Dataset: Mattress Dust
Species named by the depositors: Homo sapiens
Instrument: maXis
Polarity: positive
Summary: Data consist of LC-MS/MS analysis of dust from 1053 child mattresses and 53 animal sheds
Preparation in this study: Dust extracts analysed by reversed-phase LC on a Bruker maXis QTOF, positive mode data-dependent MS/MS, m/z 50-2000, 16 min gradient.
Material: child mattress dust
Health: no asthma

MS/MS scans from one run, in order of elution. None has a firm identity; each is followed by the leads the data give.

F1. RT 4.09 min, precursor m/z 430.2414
- +++ [over 25%]: 159.065 [C7H11O4+],216.122 [C10H18NO4+]
- ++ [5 to 25%]: 99.044 [C5H7O2+],102.089,115.038 [C5H7O3+],123.116 [C9H15+],176.092 [C7H14NO4+],217.125,242.140 [C12H20NO4+ loss of C9H16O4],430.240 [precursor]
What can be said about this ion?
[M+H]+ of C21H35NO8, probably COC(=O)CCC(=O)OCCN1C(C)(C)CC(OC(=O)CCC(=O)OC)CC1(C)C.
Chance of each structure for C21H35NO8 [M+H]+: COC(=O)CCC(=O)OCCN1C(C)(C)CC(OC(=O)CCC(=O)OC)CC1(C)C, p=78%; none of these, p=22%

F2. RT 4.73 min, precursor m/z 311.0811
- +++ [over 25%]: 108.044 [C6H6NO+],156.011 [C6H6NO2S+ loss of C6H9N3O2],156.077 [C6H10N3O2+ loss of C6H5NO2S]
- ++ [5 to 25%]: 141.053,154.060 [C6H8N3O2+ loss of C6H7NO2S],155.068,157.078,173.058,218.021,230.078,245.102 [C12H13N4O2+ loss of H2O2S],311.080 [precursor]
- + [up to 5%]: 92.051 [C6H6N+],93.057,99.055,109.048,124.050,125.058,126.068,127.050,142.054,157.013,157.049,158.005,158.077,172.073,174.059,246.102
Which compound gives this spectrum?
[M+H]+ of C12H14N4O4S, probably Sulfadimethoxine, COc1cc(NS(=O)(=O)c2ccc(N)cc2)nc(OC)n1.
Chance of each structure for C12H14N4O4S [M+H]+: Sulfadimethoxine, COc1cc(NS(=O)(=O)c2ccc(N)cc2)nc(OC)n1, p=78%; sulphamoprine, COc1cc(OC)nc(NS(=O)(=O)c2ccc(N)cc2)n1, p=9%; Sulfadoxine, COc1ncnc(NS(=O)(=O)c2ccc(N)cc2)c1OC, p=5%; none of these, p=8%

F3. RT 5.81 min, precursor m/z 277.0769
- +++ [over 25%]: 165.069 [C13H9+ loss of C6H5Cl],241.100 [C19H13+ loss of HCl]
- ++ [5 to 25%]: 166.073,199.031 [C13H8Cl+ loss of C6H6],239.085,242.107,277.075 [precursor]
- + [up to 5%]: 125.015,164.065,168.056,200.035,201.027,202.075,226.076,227.081,240.091,243.109,244.121,249.040,251.048,262.051
Best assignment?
[M+H-H2O]+ of C19H15ClO, probably (2-Chlorophenyl)diphenylmethanol, OC(c1ccccc1)(c1ccccc1)c1ccccc1Cl.
Chance of each structure for C19H15ClO [M+H-H2O]+: (2-Chlorophenyl)diphenylmethanol, OC(c1ccccc1)(c1ccccc1)c1ccccc1Cl, p=76%; none of these, p=24%

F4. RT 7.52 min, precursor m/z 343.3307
- +++ [over 25%]: 282.278 [C18H36NO+ loss of C2H7NO]
- ++ [5 to 25%]: 255.229 [C16H31O2+ loss of C4H12N2],283.281,326.304 [C20H40NO2+ loss of NH3]
- + [up to 5%]: 256.230,284.284,327.306,328.312,343.330 [precursor]
Identity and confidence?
Ion C20H43N2O2+, likely [M+H]+ of C20H42N2O2; structure open.
Chance of each structure for C20H42N2O2 [M+H]+: N-[2-(2-hydroxyethylamino)ethyl]hexadecanamide, CCCCCCCCCCCCCCCC(=O)NCCNCCO, p=30%; CCCCCCCCCCCCCCCC(=O)N(CCN)CCO (in silico), p=9%; none of these, p=61%

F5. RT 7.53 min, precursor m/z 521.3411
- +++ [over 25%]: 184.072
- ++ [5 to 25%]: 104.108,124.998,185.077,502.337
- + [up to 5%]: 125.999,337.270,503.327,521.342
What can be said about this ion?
Probably LPC 18:2, C26H50NO7P, as [M+H]+. The selected precursor is its M+1 isotope peak.

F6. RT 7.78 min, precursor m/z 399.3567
- +++ [over 25%]: 296.293 [C19H38NO+ loss of C4H9NO2],297.297
- + [up to 5%]: 184.074,282.282,298.300
Identity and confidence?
Likely pendecamaine, CCCCCCCCCCCCCCCC(=O)NCCC[N+](C)(C)CC(=O)[O-] or a close isomer (C23H46N2O3, [M+H]+). Likely class: Carboxylic acids and derivatives.
Chance of each structure for C23H46N2O3 [M+H]+: pendecamaine, CCCCCCCCCCCCCCCC(=O)NCCC[N+](C)(C)CC(=O)[O-], p=80%; none of these, p=20%

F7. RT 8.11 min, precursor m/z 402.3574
- +++ [over 25%]: 283.262 [C18H35O2+ loss of C5H13NO2]
- ++ [5 to 25%]: 284.266,402.357 [precursor]
- + [up to 5%]: 285.266
Annotation?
Likely 2-hexadecanoyloxyethyl-bis(2-hydroxyethyl)-methylazanium, CCCCCCCCCCCCCCCC(=O)OCC[N+](C)(CCO)CCO or a close isomer (C23H48NO4, [M]+).
Chance of each structure: 2-hexadecanoyloxyethyl-bis(2-hydroxyethyl)-methylazanium, CCCCCCCCCCCCCCCC(=O)OCC[N+](C)(CCO)CCO as [M]+, p=70%; 2-[2-[2-(methylamino)ethoxy]ethoxy]ethyl hexadecanoate, CCCCCCCCCCCCCCCC(=O)OCCOCCOCCNC as [M+H]+, p=3%; none of these, p=27%

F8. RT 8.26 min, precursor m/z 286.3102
- +++ [over 25%]: 286.310 [precursor]
- ++ [5 to 25%]: 268.299 [C18H38N+ loss of H2O],269.302
What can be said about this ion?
Ion C18H40NO+, likely [M+H]+ of C18H39NO; structure open.
Chance of each structure for C18H39NO [M+H]+: 1-(pentadecylamino)propan-2-ol, CCCCCCCCCCCCCCCNCC(C)O, p=26%; none of these, p=74%

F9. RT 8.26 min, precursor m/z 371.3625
- +++ [over 25%]: 310.310 [C20H40NO+ loss of C2H7NO]
- ++ [5 to 25%]: 283.261 [C18H35O2+ loss of C4H12N2],311.313,354.336 [C22H44NO2+ loss of NH3]
- + [up to 5%]: 284.264,312.317,355.338,356.339,371.363 [precursor]
Best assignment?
Ion C22H47N2O2+, likely [M+H]+ of C22H46N2O2; structure open.
Chance of each structure for C22H46N2O2 [M+H]+: N-[2-(2-hydroxyethylamino)ethyl]octadecanamide, CCCCCCCCCCCCCCCCCC(=O)NCCNCCO, p=30%; N-(2-aminoethyl)-N-(2-hydroxyethyl)octadecanamide, CCCCCCCCCCCCCCCCCC(=O)N(CCN)CCO, p=3%; none of these, p=67%

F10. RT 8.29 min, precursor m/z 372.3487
- +++ [over 25%]: 283.262 [C18H35O2+ loss of C4H11NO],310.310 [C20H40NO+ loss of C2H6O2]
- ++ [5 to 25%]: 284.266,311.310,354.334 [C22H44NO2+ loss of H2O],372.344 [precursor]
- + [up to 5%]: 95.085,285.268,313.272,355.338,356.344
Annotation?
Ion C22H46NO3+, likely [M+H]+ of C22H45NO3; structure open.
Chance of each structure for C22H46NO3 [M]+: 2-hexadecanoyloxyethyl-(2-hydroxyethyl)-dimethylazanium, CCCCCCCCCCCCCCCC(=O)OCC[N+](C)(C)CCO, p=11%; none of these, p=89%

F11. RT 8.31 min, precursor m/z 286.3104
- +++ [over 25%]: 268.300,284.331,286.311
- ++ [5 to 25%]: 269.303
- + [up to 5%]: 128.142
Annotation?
Composition C18H40NO+; not identified further. This scan alone may not settle the call.

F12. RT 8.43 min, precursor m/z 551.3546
- +++ [over 25%]: 551.354 [precursor]
- + [up to 5%]: 199.093,465.245 [C25H37O8+ loss of C6H14]
What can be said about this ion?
Best ion formula, uncertain: C31H51O8+. This scan alone may not settle the call.

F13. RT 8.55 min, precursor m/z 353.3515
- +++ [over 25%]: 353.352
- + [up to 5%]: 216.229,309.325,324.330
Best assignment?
Composition C22H45N2O+; not identified further. This scan alone may not settle the call.

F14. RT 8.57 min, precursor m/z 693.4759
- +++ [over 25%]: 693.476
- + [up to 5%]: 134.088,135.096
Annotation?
Best ion formula, uncertain: C34H70NaO12+. Another ion of the same compound would help confirm this.

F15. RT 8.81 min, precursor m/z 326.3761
- +++ [over 25%]: 326.376 [precursor]
- ++ [5 to 25%]: 186.222 [C12H28N+ loss of C10H20]
- + [up to 5%]: 184.207 [C12H26N+ loss of C10H22]
Identity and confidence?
Composition C22H48N+; not identified further. Likely class: Organonitrogen compounds. This scan alone may not settle the call.

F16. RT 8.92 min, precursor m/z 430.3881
- +++ [over 25%]: 311.294 [C20H39O2+ loss of C5H13NO2]
- ++ [5 to 25%]: 312.297,430.387 [precursor]
- + [up to 5%]: 313.303,428.272,428.373
Annotation?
[M]+ of C25H52NO4; a weak lead is bis(2-hydroxyethyl)-methyl-(2-octadecanoyloxyethyl)azanium, CCCCCCCCCCCCCCCCCC(=O)OCC[N+](C)(CCO)CCO or something close to it.
Chance of each structure: bis(2-hydroxyethyl)-methyl-(2-octadecanoyloxyethyl)azanium, CCCCCCCCCCCCCCCCCC(=O)OCC[N+](C)(CCO)CCO as [M]+, p=62%; 2-(2-prop-2-enoxyethoxy)ethyl octadecanoate, C=CCOCCOCCOC(=O)CCCCCCCCCCCCCCCCC as [M+NH4]+, p=4%; 2-[2-[2-(methylamino)ethoxy]ethoxy]ethyl octadecanoate, CCCCCCCCCCCCCCCCCC(=O)OCCOCCOCCNC as [M+H]+, p=3%; none of these, p=31%

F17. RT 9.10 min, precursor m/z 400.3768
- +++ [over 25%]: 311.293 [C20H39O2+ loss of C4H11NO],312.296
- ++ [5 to 25%]: 400.378 [precursor]
- + [up to 5%]: 313.300
What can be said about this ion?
[M]+ of C24H50NO3; a weak lead is 2-hydroxyethyl-dimethyl-(2-octadecanoyloxyethyl)azanium, CCCCCCCCCCCCCCCCCC(=O)OCC[N+](C)(C)CCO or something close to it.
Chance of each structure for C24H50NO3 [M]+: 2-hydroxyethyl-dimethyl-(2-octadecanoyloxyethyl)azanium, CCCCCCCCCCCCCCCCCC(=O)OCC[N+](C)(C)CCO, p=59%; none of these, p=41%

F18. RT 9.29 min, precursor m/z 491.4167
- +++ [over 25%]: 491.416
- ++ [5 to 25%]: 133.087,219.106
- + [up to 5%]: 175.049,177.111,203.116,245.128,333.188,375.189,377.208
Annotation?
Composition C28H56N2NaO3+; not identified further. Another ion of the same compound would help confirm this.

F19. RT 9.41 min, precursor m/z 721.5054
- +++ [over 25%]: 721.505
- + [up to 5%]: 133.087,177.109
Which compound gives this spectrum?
Best ion formula, uncertain: C36H74NaO12+. Another ion of the same compound would help confirm this.
